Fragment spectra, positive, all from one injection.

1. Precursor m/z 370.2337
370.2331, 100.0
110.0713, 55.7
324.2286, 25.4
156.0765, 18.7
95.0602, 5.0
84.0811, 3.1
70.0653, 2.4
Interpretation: Ion formula probably C18H32N3O5+. It comes off at 154 s.
Peak assignments: 70.0653 C4H8N+ | 84.0811 C5H10N+ | 95.0602 C5H7N2+ | 110.0713 C5H8N3+ | 156.0765 C6H10N3O2+ | 324.2286 C17H30N3O3+ (CH2O2 lost) | 370.2331 C18H32N3O5+ precursor

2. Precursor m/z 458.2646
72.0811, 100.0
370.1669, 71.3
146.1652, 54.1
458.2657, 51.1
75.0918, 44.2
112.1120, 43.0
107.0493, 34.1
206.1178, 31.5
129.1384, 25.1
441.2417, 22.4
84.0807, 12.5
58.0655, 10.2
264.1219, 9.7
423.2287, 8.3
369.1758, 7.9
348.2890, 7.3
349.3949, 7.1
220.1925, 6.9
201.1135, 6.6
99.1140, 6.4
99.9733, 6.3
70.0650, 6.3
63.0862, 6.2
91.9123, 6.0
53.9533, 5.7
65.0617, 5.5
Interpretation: Likely formula C25H35N3O5 ([M+H]+, ion C25H36N3O5+). A better scan would help confirm this. It comes off at 154 s.
Peak assignments: 58.0655 C3H8N+ | 70.0650 C4H8N+ | 72.0811 C4H10N+ | 75.0918 C3H11N2+ | 84.0807 C5H10N+ | 107.0493 C7H7O+ | 112.1120 C7H14N+ | 129.1384 C7H17N2+ | 146.1652 C7H20N3+ | 206.1178 C12H16NO2+ | 423.2287 C25H31N2O4+ (H2O + NH3 lost) | 458.2657 C25H36N3O5+ precursor
Structure candidates for C25H35N3O5 [M+H]+, most likely first: NCCCCN(CCCNC(=O)CCc1ccc(O)cc1)C(=O)CCc1ccc(O)c(O)c1 (in silico): 9% | NCCCCN(CCCNC(=O)CCc1ccc(O)c(O)c1)C(=O)CCc1ccc(O)cc1 (in silico): 5% | none of these: 86%

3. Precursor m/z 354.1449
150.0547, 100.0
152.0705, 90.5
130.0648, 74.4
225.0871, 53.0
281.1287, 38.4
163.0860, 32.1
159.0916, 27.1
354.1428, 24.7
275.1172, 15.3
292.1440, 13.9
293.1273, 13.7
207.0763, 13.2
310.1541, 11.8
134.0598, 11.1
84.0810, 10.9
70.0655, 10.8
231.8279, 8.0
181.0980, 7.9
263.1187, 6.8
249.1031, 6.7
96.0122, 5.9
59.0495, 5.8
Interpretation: Likely formula C19H19N3O4 ([M+H]+, ion C19H20N3O4+). It comes off at 153 s.
Peak assignments: 59.0495 C3H7O+ | 70.0655 C4H8N+ | 84.0810 C5H10N+ | 130.0648 C9H8N+ | 134.0598 C8H8NO+ | 150.0547 C8H8NO2+ | 152.0705 C8H10NO2+ | 159.0916 C10H11N2+ | 163.0860 C9H11N2O+ | 181.0980 C9H13N2O2+ | 207.0763 C10H11N2O3+ | 225.0871 C10H13N2O4+ | 249.1031 C16H13N2O+ | 263.1187 C17H15N2O+ (C2H5NO3 lost) | 275.1172 C18H15N2O+ (CH5NO3 lost) | 281.1287 C17H17N2O2+ (C2H3NO2 lost) | 292.1440 C18H18N3O+ (CH2O3 lost) | 293.1273 C18H17N2O2+ (CH3NO2 lost) | 310.1541 C18H20N3O2+ (CO2 lost) | 354.1428 C19H20N3O4+ precursor
Structure candidates for C19H19N3O4 [M+H]+, most likely first: Cc1ncc(CO)c(C2NC(C(=O)O)Cc3c2[nH]c2ccccc32)c1O: 46% | Cc1ncc(CO)c(C=NC(Cc2c[nH]c3ccccc23)C(=O)O)c1O: 9% | O=C(O)C1=CC(=CC=NC(Cc2c[nH]c3ccccc23)C(=O)O)CCN1: 3% | none of these: 42%

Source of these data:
Species: Mus musculus
Acquired on: Q Exactive
Preparation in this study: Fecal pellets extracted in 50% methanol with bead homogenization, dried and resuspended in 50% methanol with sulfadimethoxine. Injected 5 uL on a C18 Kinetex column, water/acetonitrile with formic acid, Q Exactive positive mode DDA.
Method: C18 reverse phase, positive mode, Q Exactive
Material: feces
Treatment: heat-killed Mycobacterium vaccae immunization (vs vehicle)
Setting: chronic disruption of rhythms
Social defeat: SD
Strain: C57BL/6N
Latitude and longitude as deposited: 40.10 N, 107.25 W
Time: day -1
Data set: ONR Primary - Stool
Tags: GNPS, stool, sleep, metabolomics
